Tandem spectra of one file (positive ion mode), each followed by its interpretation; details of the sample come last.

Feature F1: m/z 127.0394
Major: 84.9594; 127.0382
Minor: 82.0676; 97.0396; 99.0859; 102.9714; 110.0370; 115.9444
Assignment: Tentative composition C6H7O3+. This scan alone may not settle the call. It comes off at 128 s.

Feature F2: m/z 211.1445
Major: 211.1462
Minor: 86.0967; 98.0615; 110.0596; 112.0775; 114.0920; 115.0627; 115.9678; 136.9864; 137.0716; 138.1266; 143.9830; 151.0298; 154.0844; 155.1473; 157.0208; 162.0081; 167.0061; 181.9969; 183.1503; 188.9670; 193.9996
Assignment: Neutral losses: CO to 183.1503. Low-mass fragments fit 114.0920 C6H12NO+, 86.0967 C5H12N+. Formula: undetermined. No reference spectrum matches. It comes off at 129 s.

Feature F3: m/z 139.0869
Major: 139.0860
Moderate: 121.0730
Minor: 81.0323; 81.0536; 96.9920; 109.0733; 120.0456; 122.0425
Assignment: The ion is C7H11N2O+. This scan alone may not settle the call. It comes off at 136 s.

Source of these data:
Mass spectrometer: maXis
Study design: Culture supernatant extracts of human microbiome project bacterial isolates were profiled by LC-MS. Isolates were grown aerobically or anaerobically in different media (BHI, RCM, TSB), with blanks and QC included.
Run type: blank
Method: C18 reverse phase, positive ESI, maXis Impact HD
Study: HMP cultures full set
